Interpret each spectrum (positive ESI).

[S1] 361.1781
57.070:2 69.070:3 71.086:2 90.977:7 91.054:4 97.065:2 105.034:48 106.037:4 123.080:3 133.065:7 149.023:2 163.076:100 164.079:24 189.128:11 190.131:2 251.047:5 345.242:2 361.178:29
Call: Best ion formula, uncertain: C19H30KO4+. This ion alone may not settle the call. Retention time: 6.0 min.
Fragment ions: 361.178 precursor; 189.128 C13H17O+ (loss of C6H13KO3); 163.076 C10H11O2+ (loss of C9H19KO2); 133.065 C9H9O+; 105.034 C7H5O+; 91.054 C7H7+

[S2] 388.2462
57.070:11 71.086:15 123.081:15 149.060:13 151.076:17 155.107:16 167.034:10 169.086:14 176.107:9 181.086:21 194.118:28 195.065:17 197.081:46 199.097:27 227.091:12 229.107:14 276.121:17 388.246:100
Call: Best ion formula, uncertain: C21H35NNaO4+. This ion alone may not settle the call. Retention time: 6.0 min.
Fragment ions: 388.246 precursor; 276.121 C13H19NNaO4+ (loss of C8H16); 229.107 C12H16NNaO2+•; 199.097 C10H15O4+ (loss of C11H20NNa); 197.081 C10H13O4+ (loss of C11H22NNa); 195.065 C10H11O4+ (loss of C11H24NNa); 194.118 C11H16NO2+ (loss of C10H19NaO2); 181.086 C10H13O3+; 176.107 C11H14NO+; 169.086 C9H13O3+; 167.034 C8H7O4+; 155.107 C9H15O2+; 151.076 C9H11O2+; 149.060 C9H9O2+; 123.081 C8H11O+; 71.086 C5H11+; 57.070 C4H9+

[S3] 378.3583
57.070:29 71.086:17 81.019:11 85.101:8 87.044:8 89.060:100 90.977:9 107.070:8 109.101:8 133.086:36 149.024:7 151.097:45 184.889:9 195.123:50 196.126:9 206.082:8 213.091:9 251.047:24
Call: Best ion formula, uncertain: C21H48NO4+. Retention time: 6.1 min.
Fragment ions: 151.097 C6H15O4+; 109.101 C8H13+; 107.070 C4H11O3+; 87.044 C4H7O2+; 85.101 C6H13+; 81.019 CH5O4+; 71.086 C5H11+; 57.070 C4H9+
Possible structures for C21H44O4 [M+NH4]+ (probability): 2-[2-(2-pentadecoxyethoxy)ethoxy]ethanol, CCCCCCCCCCCCCCCOCCOCCOCCO, p=43%; none of these, p=57%

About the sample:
Source: Mus musculus
MS platform: Q Exactive
Preparation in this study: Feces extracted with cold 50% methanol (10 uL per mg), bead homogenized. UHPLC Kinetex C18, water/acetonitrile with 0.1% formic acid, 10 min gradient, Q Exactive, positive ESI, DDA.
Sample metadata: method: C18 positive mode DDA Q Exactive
Dataset: Maternal Infant Mouse Antibiotics
Tags: antibiotics, milk
Repository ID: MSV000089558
